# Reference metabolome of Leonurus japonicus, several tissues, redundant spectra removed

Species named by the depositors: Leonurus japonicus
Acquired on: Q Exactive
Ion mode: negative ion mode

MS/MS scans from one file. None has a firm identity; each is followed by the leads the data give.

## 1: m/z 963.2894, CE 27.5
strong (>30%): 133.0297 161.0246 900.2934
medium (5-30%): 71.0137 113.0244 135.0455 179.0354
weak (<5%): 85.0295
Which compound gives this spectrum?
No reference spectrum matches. Formula: undetermined. Low-mass fragments fit 113.0244 C5H5O3-, 71.0137 C3H3O2-.

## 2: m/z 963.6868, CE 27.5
strong (>30%): 903.6660 [C48H87N8O8- loss of C2H4O2]
medium (5-30%): 81.0347 [C5H5O-] 83.0503 [C5H7O-] 225.1608 [C12H21N2O2-] 451.3292
weak (<5%): 904.6692
Best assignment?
Tentatively O=C1CCCCC(=O)NCCCCCCNC(=O)CCCCC(=O)NCCCCCCNC(=O)CCCCC(=O)NCCCCCCNC(=O)CCCCC(=O)NCCCCCCN1 (C48H88N8O8, [M+CH3COO]-).
Chance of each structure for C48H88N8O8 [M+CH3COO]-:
  O=C1CCCCC(=O)NCCCCCCNC(=O)CCCCC(=O)NCCCCCCNC(=O)CCCCC(=O)NCCCCCCNC(=O)CCCCC(=O)NCCCCCCN1: 0.68
  not listed: 0.32

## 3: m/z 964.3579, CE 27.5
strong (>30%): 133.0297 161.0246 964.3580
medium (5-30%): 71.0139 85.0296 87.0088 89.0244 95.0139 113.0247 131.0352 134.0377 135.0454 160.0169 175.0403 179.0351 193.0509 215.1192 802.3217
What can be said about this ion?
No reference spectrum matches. Formula: undetermined. Low-mass fragments fit 131.0352 C5H7O4-, 113.0247 C5H5O3-, 95.0139 C5H3O2-, 89.0244 C3H5O3-, 87.0088 C3H3O3-, 85.0296 C4H5O2-, 71.0139 C3H3O2-.

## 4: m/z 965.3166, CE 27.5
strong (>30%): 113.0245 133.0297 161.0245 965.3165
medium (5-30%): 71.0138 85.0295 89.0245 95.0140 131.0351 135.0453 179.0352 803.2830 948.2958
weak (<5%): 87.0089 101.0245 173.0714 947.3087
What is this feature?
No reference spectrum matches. Formula: undetermined. Low-mass fragments fit 131.0351 C5H7O4-, 113.0245 C5H5O3-, 101.0245 C4H5O3-, 95.0140 C5H3O2-, 89.0245 C3H5O3-, 85.0295 C4H5O2-, 71.0138 C3H3O2-.

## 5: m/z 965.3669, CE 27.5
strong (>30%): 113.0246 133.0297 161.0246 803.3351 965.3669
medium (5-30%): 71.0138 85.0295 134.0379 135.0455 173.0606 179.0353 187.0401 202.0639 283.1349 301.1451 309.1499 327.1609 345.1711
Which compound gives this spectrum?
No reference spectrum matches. Formula: undetermined. Low-mass fragments fit 113.0246 C5H5O3-, 85.0295 C4H5O2-, 71.0138 C3H3O2-.

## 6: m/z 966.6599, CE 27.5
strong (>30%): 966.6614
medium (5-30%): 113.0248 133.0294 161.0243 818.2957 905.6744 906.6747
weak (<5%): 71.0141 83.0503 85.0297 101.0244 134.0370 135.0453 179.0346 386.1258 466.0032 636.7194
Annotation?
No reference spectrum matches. Formula: undetermined. Low-mass fragments fit 113.0248 C5H5O3-, 101.0244 C4H5O3-, 85.0297 C4H5O2-, 83.0503 C5H7O-, 71.0141 C3H3O2-.

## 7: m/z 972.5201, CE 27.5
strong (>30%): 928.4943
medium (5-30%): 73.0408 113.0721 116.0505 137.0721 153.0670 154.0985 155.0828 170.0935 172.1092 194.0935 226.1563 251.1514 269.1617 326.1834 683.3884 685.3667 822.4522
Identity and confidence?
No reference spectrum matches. Formula: undetermined. Low-mass fragments fit 172.1092 C7H14N3O2-, 170.0935 C7H12N3O2-, 155.0828 C7H11N2O2-, 154.0985 C7H12N3O-, 153.0670 C7H9N2O2-, 137.0721 C7H9N2O-, 116.0505 C8H6N-, 113.0721 C5H9N2O-, 73.0408 C2H5N2O-.

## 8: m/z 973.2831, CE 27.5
strong (>30%): 135.0454 [C8H7O2-] 179.0351 [C9H7O4-] 191.0562 [C7H11O6-]
medium (5-30%): 133.0297 [C8H5O2-] 161.0246 [C9H5O3-] 619.1882 [C26H35O17-]
weak (<5%): 85.0296 [C4H5O2-]
Identity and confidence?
Best ion formula, uncertain: C42H53O26-.

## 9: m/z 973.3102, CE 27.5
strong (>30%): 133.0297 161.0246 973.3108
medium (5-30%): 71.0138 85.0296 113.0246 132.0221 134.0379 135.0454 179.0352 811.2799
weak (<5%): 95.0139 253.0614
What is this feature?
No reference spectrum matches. Formula: undetermined. Low-mass fragments fit 113.0246 C5H5O3-, 85.0296 C4H5O2-, 71.0138 C3H3O2-.

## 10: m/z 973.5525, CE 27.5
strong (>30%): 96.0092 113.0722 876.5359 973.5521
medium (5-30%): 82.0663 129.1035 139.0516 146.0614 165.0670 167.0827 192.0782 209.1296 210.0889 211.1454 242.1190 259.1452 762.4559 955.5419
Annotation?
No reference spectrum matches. Formula: undetermined. Losses from the precursor: H2O to 955.5419. Low-mass fragments fit 167.0827 C8H11N2O2-, 139.0516 C6H7N2O2-, 129.1035 C6H13N2O-, 113.0722 C5H9N2O-, 96.0092 C4H2NO2-, 82.0663 C5H8N-.

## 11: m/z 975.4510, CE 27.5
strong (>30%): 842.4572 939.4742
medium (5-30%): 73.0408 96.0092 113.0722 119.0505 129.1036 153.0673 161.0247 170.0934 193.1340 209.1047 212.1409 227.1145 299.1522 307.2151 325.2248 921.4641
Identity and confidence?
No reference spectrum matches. Formula: undetermined. Losses from the precursor: HCl to 939.4742. Low-mass fragments fit 170.0934 C7H12N3O2-, 153.0673 C7H9N2O2-, 129.1036 C6H13N2O-, 113.0722 C5H9N2O-, 96.0092 C4H2NO2-, 73.0408 C2H5N2O-.

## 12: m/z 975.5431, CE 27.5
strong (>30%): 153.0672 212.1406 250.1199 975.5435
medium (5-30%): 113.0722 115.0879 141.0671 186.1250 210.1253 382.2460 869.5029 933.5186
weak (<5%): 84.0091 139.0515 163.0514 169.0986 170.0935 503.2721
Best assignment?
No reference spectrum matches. Formula: undetermined. Low-mass fragments fit 170.0935 C7H12N3O2-, 153.0672 C7H9N2O2-, 141.0671 C6H9N2O2-, 139.0515 C6H7N2O2-, 115.0879 C5H11N2O-, 113.0722 C5H9N2O-.

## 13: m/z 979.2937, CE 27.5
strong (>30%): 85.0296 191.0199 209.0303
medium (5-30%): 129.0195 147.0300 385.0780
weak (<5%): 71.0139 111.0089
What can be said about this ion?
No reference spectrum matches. Formula: undetermined. Low-mass fragments fit 147.0300 C5H7O5-, 129.0195 C5H5O4-, 85.0296 C4H5O2-.

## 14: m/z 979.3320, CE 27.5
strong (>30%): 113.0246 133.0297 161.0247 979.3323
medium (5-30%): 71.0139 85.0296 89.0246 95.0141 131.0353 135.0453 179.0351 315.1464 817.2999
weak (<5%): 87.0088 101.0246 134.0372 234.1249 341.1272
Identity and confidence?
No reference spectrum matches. Formula: undetermined. Low-mass fragments fit 131.0353 C5H7O4-, 113.0246 C5H5O3-, 101.0246 C4H5O3-, 95.0141 C5H3O2-, 89.0246 C3H5O3-, 87.0088 C3H3O3-, 85.0296 C4H5O2-, 71.0139 C3H3O2-.

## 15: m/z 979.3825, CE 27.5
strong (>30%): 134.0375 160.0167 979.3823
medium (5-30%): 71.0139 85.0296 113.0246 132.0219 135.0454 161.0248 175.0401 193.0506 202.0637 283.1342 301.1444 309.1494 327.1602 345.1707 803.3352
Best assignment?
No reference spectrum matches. Formula: undetermined. Low-mass fragments fit 113.0246 C5H5O3-, 85.0296 C4H5O2-, 71.0139 C3H3O2-.

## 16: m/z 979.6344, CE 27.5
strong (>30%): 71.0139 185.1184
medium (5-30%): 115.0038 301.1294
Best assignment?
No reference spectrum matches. Formula: undetermined. Low-mass fragments fit 115.0038 C4H3O4-, 71.0139 C3H3O2-.

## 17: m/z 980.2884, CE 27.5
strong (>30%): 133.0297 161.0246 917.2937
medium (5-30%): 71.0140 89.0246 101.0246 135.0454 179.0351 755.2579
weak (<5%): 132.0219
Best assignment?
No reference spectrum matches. Formula: undetermined. Low-mass fragments fit 101.0246 C4H5O3-, 89.0246 C3H5O3-, 71.0140 C3H3O2-.

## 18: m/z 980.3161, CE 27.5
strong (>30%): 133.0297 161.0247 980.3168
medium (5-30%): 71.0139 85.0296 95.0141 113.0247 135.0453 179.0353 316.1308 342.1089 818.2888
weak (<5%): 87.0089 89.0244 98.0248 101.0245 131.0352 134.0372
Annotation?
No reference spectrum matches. Formula: undetermined. Low-mass fragments fit 131.0352 C5H7O4-, 113.0247 C5H5O3-, 101.0245 C4H5O3-, 98.0248 C4H4NO2-, 95.0141 C5H3O2-, 89.0244 C3H5O3-, 87.0089 C3H3O3-, 85.0296 C4H5O2-, 71.0139 C3H3O2-.

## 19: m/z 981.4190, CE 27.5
strong (>30%): 71.0139 [C3H3O2-] 73.0295 [C3H5O2-] 101.0245 [C4H5O3-] 161.0458 [C6H9O5-] 347.1714 [C16H27O8-]
medium (5-30%): 83.0139 [C4H3O2-] 85.0296 [C4H5O2-] 89.0245 [C3H5O3-] 113.0247 [C5H5O3-] 119.0352 [C4H7O4-] 131.0354 [C5H7O4-] 143.0353 [C6H7O4-] 149.0457 [C5H9O5-] 203.0561 [C8H11O6-] 221.0668 [C8H13O7-]
Identity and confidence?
Best ion formula, uncertain: C44H69O24-.

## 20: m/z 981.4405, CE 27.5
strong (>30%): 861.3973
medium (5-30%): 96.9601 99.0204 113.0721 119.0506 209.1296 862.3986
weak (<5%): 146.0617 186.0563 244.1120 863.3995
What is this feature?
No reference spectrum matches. Formula: undetermined. Low-mass fragments fit 113.0721 C5H9N2O-, 99.0204 C3H3N2O2-.

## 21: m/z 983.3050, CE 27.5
strong (>30%): 132.0219 134.0376 [C8H6O2-•] 160.0167 175.0401 [C10H7O3-] 193.0507 [C10H9O4-]
medium (5-30%): 71.0138 [C3H3O2-] 709.2351 [C33H41O17-] 897.3068 [C41H53O22- loss of C3H2O3] 939.3145 [C43H55O23- loss of CO2]
weak (<5%): 101.0247 [C4H5O3-] 149.0610 [C9H9O2-]
Annotation?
Ion C44H55O25-, likely [M+CH3COO]- of C42H52O23; structure open.

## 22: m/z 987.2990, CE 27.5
strong (>30%): 85.0296 [C4H5O2-] 191.0199 [C6H7O7-] 377.1455 [C16H25O10-] 609.1464 [C27H29O16-]
medium (5-30%): 111.0089 [C5H3O3-] 129.0196 [C5H5O4-] 147.0302 [C5H7O5-] 255.0302 271.0252 300.0278 [C15H8O7-•] 301.0357 [C15H9O7-]
weak (<5%): 359.1352 [C16H23O9-]
What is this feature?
Best ion formula, uncertain: C43H55O26-.

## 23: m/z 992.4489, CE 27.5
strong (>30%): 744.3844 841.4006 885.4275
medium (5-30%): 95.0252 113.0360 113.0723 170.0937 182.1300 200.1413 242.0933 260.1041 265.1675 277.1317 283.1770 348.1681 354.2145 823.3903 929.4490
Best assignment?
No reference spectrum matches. Formula: undetermined. Low-mass fragments fit 170.0937 C7H12N3O2-, 113.0723 C5H9N2O-, 113.0360 C4H5N2O2-, 95.0252 C4H3N2O-.

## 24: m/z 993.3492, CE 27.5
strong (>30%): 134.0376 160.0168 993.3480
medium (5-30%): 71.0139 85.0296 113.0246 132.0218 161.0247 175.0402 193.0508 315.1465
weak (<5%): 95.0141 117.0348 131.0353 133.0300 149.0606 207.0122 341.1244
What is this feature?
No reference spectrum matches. Formula: undetermined. Low-mass fragments fit 131.0353 C5H7O4-, 113.0246 C5H5O3-, 95.0141 C5H3O2-, 85.0296 C4H5O2-, 71.0139 C3H3O2-.

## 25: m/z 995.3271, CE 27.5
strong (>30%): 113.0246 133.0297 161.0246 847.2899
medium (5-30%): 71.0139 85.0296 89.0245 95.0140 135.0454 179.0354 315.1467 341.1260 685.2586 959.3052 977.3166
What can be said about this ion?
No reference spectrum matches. Formula: undetermined. Losses from the precursor: H2O to 977.3166. Low-mass fragments fit 113.0246 C5H5O3-, 95.0140 C5H3O2-, 89.0245 C3H5O3-, 85.0296 C4H5O2-, 71.0139 C3H3O2-.

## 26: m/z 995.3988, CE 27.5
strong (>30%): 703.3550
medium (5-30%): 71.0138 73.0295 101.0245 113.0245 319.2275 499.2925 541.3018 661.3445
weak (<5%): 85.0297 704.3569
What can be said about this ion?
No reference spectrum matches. Formula: undetermined. Low-mass fragments fit 113.0245 C5H5O3-, 101.0245 C4H5O3-, 73.0295 C3H5O2-, 71.0138 C3H3O2-.
